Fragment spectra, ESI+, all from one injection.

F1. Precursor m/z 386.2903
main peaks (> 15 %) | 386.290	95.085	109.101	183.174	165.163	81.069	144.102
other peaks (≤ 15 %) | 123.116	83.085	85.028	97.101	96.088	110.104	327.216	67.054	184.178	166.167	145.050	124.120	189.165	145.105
Ion C21H40NO5+, likely [M+H]+ of C21H39NO5; structure open. tR 316 s.
Assigned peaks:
386.290: C21H40NO5+ precursor
327.216: C18H31O5+ (loss of C3H9N)
183.174: C12H23O+
165.163: C12H21+
144.102: C7H14NO2+
123.116: C9H15+
109.101: C8H13+
97.101: C7H13+
95.085: C7H11+
85.028: C4H5O2+
83.085: C6H11+
81.069: C6H9+
67.054: C5H7+

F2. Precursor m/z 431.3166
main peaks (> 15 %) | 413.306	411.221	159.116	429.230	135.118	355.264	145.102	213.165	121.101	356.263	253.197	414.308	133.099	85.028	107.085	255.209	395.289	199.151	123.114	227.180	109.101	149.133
The ion is C27H43O4+. tR 317 s.

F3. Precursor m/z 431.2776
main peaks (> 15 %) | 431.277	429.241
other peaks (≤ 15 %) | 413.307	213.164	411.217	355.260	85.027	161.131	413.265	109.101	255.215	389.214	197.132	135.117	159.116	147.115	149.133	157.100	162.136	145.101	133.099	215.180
The ion is C24H40NaO5+. A better scan would help confirm this. tR 319 s.

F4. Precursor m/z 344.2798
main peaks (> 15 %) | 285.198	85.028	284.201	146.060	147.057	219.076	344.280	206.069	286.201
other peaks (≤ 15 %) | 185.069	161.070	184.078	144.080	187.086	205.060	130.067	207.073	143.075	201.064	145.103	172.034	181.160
Best ion formula, uncertain: C19H38NO4+. Much of the strong signal is not assigned to this ion. tR 320 s.

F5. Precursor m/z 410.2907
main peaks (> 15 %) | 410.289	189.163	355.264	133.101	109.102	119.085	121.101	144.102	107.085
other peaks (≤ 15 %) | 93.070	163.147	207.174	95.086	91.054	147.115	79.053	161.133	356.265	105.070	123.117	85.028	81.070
Ion C23H40NO5+, likely [M+H]+ of C23H39NO5; structure open. tR 323 s.
Assigned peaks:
410.289: C23H40NO5+ precursor
207.174: C14H23O+
189.163: C14H21+
163.147: C12H19+
144.102: C7H14NO2+
133.101: C10H13+
123.117: C9H15+
121.101: C9H13+
119.085: C9H11+
109.102: C8H13+
107.085: C8H11+
105.070: C8H9+
95.086: C7H11+
93.070: C7H9+
91.054: C7H7+
85.028: C4H5O2+
81.070: C6H9+
79.053: C6H7+

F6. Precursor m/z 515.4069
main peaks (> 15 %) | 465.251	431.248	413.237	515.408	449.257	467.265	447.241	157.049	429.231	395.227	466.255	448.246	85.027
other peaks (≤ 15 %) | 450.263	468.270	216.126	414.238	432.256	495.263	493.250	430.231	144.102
Small ions: 157.049 C7H9O4+, 144.102 C7H14NO2+. tR 327 s.

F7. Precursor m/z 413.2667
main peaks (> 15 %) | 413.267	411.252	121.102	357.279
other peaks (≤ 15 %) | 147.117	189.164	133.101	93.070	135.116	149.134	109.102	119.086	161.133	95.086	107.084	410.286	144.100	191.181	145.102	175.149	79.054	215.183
Best ion formula, uncertain: C24H38NaO4+. tR 329 s.
Assigned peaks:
413.267: C24H38NaO4+ precursor
189.164: C14H21+
161.133: C12H17+
147.117: C11H15+
135.116: C10H15+
133.101: C10H13+
121.102: C9H13+
119.086: C9H11+
109.102: C8H13+
107.084: C8H11+
95.086: C7H11+
93.070: C7H9+
79.054: C6H7+

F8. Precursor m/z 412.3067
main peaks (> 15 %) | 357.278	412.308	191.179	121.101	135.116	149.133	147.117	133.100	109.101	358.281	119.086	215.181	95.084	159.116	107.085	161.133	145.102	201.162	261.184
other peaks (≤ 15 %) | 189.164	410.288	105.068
Small ions: 135.116 C10H15+, 121.101 C9H13+, 109.101 C8H13+. tR 332 s.

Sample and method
Organism: Acinonyx jubatus
Acquired on: maXis
Preparation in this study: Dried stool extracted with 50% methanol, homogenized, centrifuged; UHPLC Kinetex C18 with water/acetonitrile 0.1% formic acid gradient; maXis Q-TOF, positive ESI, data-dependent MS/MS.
This injection: treatment: Special Beef diet; health: healthy; material: feces
Study: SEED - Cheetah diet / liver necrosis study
Tags: cheetah, liver, diet, food, fecal
MassIVE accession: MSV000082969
